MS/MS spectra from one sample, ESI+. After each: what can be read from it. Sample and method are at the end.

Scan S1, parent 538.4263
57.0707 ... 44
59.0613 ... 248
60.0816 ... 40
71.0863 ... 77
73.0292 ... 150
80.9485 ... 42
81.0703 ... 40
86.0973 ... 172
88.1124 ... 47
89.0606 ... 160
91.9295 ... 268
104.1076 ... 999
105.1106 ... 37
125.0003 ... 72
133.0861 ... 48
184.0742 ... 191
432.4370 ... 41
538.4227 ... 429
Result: Tentatively the lipid LPC O-20:0 (C28H60NO6P, [M+H]+). (p = 0.61). Retention time: 7.3 min.
Assigned peaks: 538.4227 C28H61NO6P+ (precursor) | 125.0003 C2H6O4P+ | 104.1076 C5H14NO+ | 88.1124 C5H14N+ | 86.0973 C5H12N+ | 73.0292 C3H5O2+ | 71.0863 C5H11+ | 60.0816 C3H10N+ | 57.0707 C4H9+

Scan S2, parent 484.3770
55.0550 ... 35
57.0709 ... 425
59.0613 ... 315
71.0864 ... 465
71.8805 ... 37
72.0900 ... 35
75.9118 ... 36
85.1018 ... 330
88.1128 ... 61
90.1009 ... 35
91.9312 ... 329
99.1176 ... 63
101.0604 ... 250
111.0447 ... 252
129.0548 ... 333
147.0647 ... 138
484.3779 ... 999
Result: Ion formula probably C29H51NNaO3+. Another ion of the same compound would help confirm this. (p = 0.89). Retention time: 7.3 min.
Assigned peaks: 484.3779 C29H51NNaO3+ (precursor) | 129.0548 C6H9O3+ | 111.0447 C6H7O2+ | 101.0604 C5H9O2+ | 99.1176 C7H15+ | 88.1128 C5H14N+ | 85.1018 C6H13+ | 71.0864 C5H11+ | 57.0709 C4H9+ | 55.0550 C4H7+

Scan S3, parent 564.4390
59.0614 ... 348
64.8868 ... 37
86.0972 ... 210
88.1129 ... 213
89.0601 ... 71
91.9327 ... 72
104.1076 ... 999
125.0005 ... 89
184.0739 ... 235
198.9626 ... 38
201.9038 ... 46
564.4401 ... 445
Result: Likely formula C30H62NO6P ([M+H]+, ion C30H63NO6P+). Likely class: Glycerophospholipids. (p = 0.90). Retention time: 7.2 min.
Assigned peaks: 564.4401 C30H63NO6P+ (precursor) | 125.0005 C2H6O4P+ | 104.1076 C5H14NO+ | 88.1129 C5H14N+ | 86.0972 C5H12N+

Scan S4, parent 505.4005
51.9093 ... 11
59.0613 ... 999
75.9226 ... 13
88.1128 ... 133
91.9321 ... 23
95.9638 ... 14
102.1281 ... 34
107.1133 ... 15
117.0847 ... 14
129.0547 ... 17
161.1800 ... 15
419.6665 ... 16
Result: Ion formula probably C30H53N2O4+. Another ion of the same compound would help confirm this. (p = 0.65). Retention time: 7.2 min.
Assigned peaks: 88.1128 C5H14N+ | 59.0613 C2H7N2+

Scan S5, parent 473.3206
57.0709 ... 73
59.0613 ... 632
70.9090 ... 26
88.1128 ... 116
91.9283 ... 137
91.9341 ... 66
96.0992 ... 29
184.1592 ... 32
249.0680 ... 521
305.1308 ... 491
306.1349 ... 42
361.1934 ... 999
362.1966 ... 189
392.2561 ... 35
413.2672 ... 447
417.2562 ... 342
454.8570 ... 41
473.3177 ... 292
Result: Likely formula C29H45O3P ([M+H]+, ion C29H46O3P+). Likely class: Benzene and substituted derivatives. A better scan would help confirm this. (p = 0.70). Retention time: 7.2 min.
Ranked candidates for C29H45O3P [M+H]+: bis(2,4-ditert-butylphenyl) methyl phosphite, COP(Oc1ccc(C(C)(C)C)cc1C(C)(C)C)Oc1ccc(C(C)(C)C)cc1C(C)(C)C (0.17) | CC(C)(C)c1ccc(OP(C)(=O)Oc2ccc(C(C)(C)C)cc2C(C)(C)C)c(C(C)(C)C)c1 (0.15) | other (0.68)
Assigned peaks: 473.3177 C29H46O3P+ (precursor) | 417.2562 C25H38O3P+ | 361.1934 C21H30O3P+ | 305.1308 C17H22O3P+ | 249.0680 C13H14O3P+ | 57.0709 C4H9+

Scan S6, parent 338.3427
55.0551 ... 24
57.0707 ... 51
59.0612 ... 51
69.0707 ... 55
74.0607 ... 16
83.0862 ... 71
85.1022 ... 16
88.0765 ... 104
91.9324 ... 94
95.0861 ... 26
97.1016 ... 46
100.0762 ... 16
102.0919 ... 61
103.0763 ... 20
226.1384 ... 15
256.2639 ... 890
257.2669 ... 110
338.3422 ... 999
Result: [M+H]+ of C22H43NO; probably N-cyclohexylhexadecanamide, CCCCCCCCCCCCCCCC(=O)NC1CCCCC1 or a near isomer. Likely class: Fatty Acyls. (p = 0.72). Retention time: 7.2 min.
Ranked candidates for C22H43NO [M+H]+: N-cyclohexylhexadecanamide, CCCCCCCCCCCCCCCC(=O)NC1CCCCC1 (0.72) | other (0.28)
Assigned peaks: 338.3422 C22H44NO+ (precursor) | 256.2639 C16H34NO+ | 102.0919 C5H12NO+ | 97.1016 C7H13+ | 88.0765 C4H10NO+ | 83.0862 C6H11+ | 69.0707 C5H9+ | 57.0707 C4H9+

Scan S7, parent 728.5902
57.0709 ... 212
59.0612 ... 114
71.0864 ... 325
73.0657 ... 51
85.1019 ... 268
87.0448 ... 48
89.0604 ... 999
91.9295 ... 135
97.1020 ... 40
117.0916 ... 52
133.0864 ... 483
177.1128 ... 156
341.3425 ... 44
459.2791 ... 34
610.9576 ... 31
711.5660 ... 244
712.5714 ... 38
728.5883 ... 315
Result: [M+NH4]+ of C38H78O11; a weak lead is CCCCCCCCCCCCCCCCCCOCCOCCOCCOCCOCCOCCOCCOCCOCCOCCO or something close to it. Likely class: Organooxygen compounds. (p = 0.56). Retention time: 7.3 min.
Ranked candidates for C38H78O11 [M+NH4]+: CCCCCCCCCCCCCCCCCCOCCOCCOCCOCCOCCOCCOCCOCCOCCOCCO (0.56) | other (0.44)
Assigned peaks: 728.5883 C38H82NO11+ (precursor) | 711.5660 C38H79O11+ | 341.3425 C22H45O2+ | 117.0916 C6H13O2+ | 97.1020 C7H13+ | 87.0448 C4H7O2+ | 85.1019 C6H13+ | 73.0657 C4H9O+ | 71.0864 C5H11+ | 57.0709 C4H9+

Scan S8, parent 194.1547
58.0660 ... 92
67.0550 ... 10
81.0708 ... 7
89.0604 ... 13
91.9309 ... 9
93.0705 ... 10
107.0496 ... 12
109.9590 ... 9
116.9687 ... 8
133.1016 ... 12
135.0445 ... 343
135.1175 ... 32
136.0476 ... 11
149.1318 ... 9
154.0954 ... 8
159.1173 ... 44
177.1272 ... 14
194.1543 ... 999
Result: Likely formula C12H19NO ([M+H]+, ion C12H20NO+). Retention time: 7.3 min.

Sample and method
Source: Homo sapiens
Mass spectrometer: Q-Exactive
Preparation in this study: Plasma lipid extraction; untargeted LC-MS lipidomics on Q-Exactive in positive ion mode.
Run details: method: positive mode LC-MS, Q-Exactive; clinical group: normal control; material: plasma
Dataset: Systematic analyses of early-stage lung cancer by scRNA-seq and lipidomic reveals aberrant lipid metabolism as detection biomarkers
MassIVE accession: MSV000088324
